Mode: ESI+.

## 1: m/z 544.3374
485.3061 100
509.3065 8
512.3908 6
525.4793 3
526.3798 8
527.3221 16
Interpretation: Tentative composition C26H52NNaO7P+. Another ion of the same compound would help confirm this. tR 8.0 min.

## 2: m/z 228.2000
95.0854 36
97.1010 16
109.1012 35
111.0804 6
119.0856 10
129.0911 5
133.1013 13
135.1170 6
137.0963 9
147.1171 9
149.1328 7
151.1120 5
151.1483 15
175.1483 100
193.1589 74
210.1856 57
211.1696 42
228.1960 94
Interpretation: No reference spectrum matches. Formula: undetermined. tR 10.5 min.

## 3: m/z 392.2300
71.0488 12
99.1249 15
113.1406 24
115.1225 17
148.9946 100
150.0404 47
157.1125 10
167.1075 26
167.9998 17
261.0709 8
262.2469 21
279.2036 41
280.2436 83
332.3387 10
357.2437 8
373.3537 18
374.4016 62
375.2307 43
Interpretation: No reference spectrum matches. Formula: undetermined. Fragments with one fitting formula: 115.1225 C6H15N2+, 71.0488 C4H7O+. tR 11.3 min.

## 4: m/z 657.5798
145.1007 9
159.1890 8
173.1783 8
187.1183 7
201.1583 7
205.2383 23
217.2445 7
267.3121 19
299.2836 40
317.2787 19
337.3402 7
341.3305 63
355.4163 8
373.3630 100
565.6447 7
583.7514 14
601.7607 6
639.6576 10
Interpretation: Composition C43H77O4+; not identified further. A better scan would help confirm this. Some main peaks are unassigned, so the spectrum may be mixed. tR 19.9 min.

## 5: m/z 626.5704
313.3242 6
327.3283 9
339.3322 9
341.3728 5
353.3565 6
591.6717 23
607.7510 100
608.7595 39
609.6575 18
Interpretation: Likely inorganic or metal-containing ion. Confidence 0.65. tR 24.0 min.

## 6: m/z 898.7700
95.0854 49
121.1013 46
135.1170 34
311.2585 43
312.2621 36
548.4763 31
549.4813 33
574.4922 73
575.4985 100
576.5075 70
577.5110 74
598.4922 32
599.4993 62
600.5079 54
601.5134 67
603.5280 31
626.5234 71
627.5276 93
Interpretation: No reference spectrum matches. Formula: undetermined. Fragments with one fitting formula: 135.1170 C10H15+, 121.1013 C9H13+, 95.0854 C7H11+. tR 27.1 min.

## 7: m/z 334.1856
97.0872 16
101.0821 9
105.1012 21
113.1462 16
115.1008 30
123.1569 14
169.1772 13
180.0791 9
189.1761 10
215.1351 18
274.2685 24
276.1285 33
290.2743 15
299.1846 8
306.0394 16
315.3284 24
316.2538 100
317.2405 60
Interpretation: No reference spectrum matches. Formula: undetermined. Fragments with one fitting formula: 101.0821 C3H9N4+. tR 32.9 min.

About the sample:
Organism: Homo sapiens
MS platform: LTQ Orbitrap Velos
Study design: Human hepatocarcinoma cells (Huh7) were infected with Ebola virus or mock-treated and sampled over a 0-72 h time course for lipidomics. The design compares infected cells with time-matched mock controls.
Sample: method: lipidomics LC-MS/MS positive mode, LTQ Orbitrap Velos; time: 72 h; material: hepatocarcinoma cell line cells; extract: chloroform/methanol lipid phase (MPLEx); treatment: Ebola virus infection
Data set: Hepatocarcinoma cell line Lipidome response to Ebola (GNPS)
Tags: omics, lipidomics, Ebola
Accession: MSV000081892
